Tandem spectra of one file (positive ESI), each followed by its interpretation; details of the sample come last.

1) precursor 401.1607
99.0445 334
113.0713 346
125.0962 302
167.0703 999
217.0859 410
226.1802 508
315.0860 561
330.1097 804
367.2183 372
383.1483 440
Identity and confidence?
Small ions: 125.0962 C8H13O+, 113.0713 C5H9N2O+, 99.0445 C5H7O2+. Formula candidates: C15H25N6O5S+ (86% of fragment height). Retention 209 s.

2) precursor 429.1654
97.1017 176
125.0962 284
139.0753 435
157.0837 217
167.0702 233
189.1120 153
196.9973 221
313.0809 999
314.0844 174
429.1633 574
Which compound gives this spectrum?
Small ions: 125.0962 C8H13O+, 97.1017 C7H13+. Retention 209 s.

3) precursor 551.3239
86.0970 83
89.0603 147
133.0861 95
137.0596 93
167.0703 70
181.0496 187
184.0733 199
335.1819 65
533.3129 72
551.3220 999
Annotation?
Mass differences fit H2O to 533.3129. Small ions: 133.0861 C6H13O3+, 89.0603 C4H9O2+, 86.0970 C5H12N+. Possible markers: 133.0861 (polyethylene glycol unit), 89.0603 (polyethylene glycol unit). Retention 210 s.

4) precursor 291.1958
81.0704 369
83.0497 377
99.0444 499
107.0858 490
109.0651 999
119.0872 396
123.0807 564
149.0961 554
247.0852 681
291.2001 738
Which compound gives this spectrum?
Small ions: 123.0807 C8H11O+, 109.0651 C7H9O+, 107.0858 C8H11+, 99.0444 C5H7O2+, 83.0497 C5H7O+, 81.0704 C6H9+. Retention 210 s.

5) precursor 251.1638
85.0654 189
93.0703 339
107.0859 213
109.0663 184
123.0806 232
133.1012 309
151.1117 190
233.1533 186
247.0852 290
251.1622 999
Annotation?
Mass differences fit H2O to 233.1533. Small ions: 133.1012 C10H13+, 123.0806 C8H11O+, 107.0859 C8H11+, 93.0703 C7H9+, 85.0654 C5H9O+. Retention 210 s.

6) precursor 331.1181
95.0860 193 C7H11+
137.0598 415 C8H9O2+
151.1117 238 C10H15O+
167.0703 378 C9H11O3+
169.1223 232
209.1171 425
233.1536 247
251.1640 480
295.1953 229
331.1172 999 C18H19O6+ (precursor)
Annotation?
Composition C18H19O6+; not identified further. This scan alone may not settle the call. Estimated probability 0.91. Retention 210 s.

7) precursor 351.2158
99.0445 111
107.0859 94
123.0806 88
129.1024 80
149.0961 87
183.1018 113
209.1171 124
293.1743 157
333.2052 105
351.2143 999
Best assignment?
Mass differences fit H2O to 333.2052. Small ions: 129.1024 C6H13N2O+, 123.0806 C8H11O+, 107.0859 C8H11+, 99.0445 C5H7O2+. Retention 211 s.

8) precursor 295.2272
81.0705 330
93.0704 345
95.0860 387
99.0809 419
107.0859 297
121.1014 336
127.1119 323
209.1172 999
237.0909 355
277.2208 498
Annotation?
Small ions: 127.1119 C8H15O+, 121.1014 C9H13+, 107.0859 C8H11+, 99.0809 C6H11O+, 95.0860 C7H11+, 93.0704 C7H9+, 81.0705 C6H9+. Retention 212 s.

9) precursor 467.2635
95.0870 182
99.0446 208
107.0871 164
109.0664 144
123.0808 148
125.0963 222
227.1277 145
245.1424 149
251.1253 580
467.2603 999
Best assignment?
Small ions: 125.0963 C8H13O+, 123.0808 C8H11O+, 99.0446 C5H7O2+. Retention 212 s.

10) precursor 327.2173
93.0704 421 C7H9+
95.0860 609 C7H11+
107.0859 559 C8H11+
109.0664 540
125.0979 358
127.1135 457
155.1066 398 C9H15O2+
163.1117 999 C11H15O+
249.1847 690 C16H25O2+ (C2H6O3 lost)
291.1946 498 C18H27O3+ (2 H2O lost)
Identity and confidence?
Likely formula C18H30O5 ([M+H]+, ion C18H31O5+). Estimated probability 0.83. Retention 212 s.

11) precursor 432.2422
95.0859 393 C7H11+
125.0962 483 C8H13O+
189.1120 417 C9H17O4+
227.1273 401 C12H19O4+
240.1050 999 C12H18NO2S+
258.1155 424 C12H20NO3S+
293.2104 442 C18H29O3+
304.1210 842 C13H22NO5S+
414.2304 720 C21H36NO5S+ (H2O lost)
432.2421 840 C21H38NO6S+ (precursor)
What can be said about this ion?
Likely formula C21H37NO6S ([M+H]+, ion C21H38NO6S+). Estimated probability 0.76. Retention 213 s.

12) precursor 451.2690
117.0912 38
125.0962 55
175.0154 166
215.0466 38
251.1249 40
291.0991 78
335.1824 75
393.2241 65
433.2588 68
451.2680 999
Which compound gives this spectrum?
Mass differences fit H2O to 433.2588. Small ions: 125.0962 C8H13O+, 117.0912 C6H13O2+. Retention 214 s.

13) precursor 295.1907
93.0703 424 C7H9+
95.0859 369 C7H11+
109.0650 340 C7H9O+
123.0805 334 C8H11O+
125.0598 362 C7H9O2+
125.0962 353 C8H13O+
131.0491 362 C9H7O+
209.1170 999 C12H17O3+ (C5H10O lost)
211.0753 412
237.0907 412
Which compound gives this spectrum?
Likely formula C17H26O4 ([M+H]+, ion C17H27O4+). Estimated probability 0.86. Retention 215 s.

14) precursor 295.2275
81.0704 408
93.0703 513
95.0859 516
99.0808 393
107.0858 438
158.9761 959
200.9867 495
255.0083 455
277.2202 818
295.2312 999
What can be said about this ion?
Small ions: 107.0858 C8H11+, 99.0808 C6H11O+, 95.0859 C7H11+, 93.0703 C7H9+, 81.0704 C6H9+. Retention 218 s.

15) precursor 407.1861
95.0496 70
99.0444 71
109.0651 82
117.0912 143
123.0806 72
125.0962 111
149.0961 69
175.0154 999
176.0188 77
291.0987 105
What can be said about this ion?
Small ions: 123.0806 C8H11O+, 117.0912 C6H13O2+, 109.0651 C7H9O+, 99.0444 C5H7O2+, 95.0496 C6H7O+. Retention 219 s.

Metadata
Listed for the study as a whole: Homo sapiens, environmental samples
Acquired on: Orbitrap (Q-Exactive)
Preparation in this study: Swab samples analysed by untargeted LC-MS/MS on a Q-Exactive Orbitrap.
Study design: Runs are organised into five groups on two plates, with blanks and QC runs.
Sample metadata: material: swab
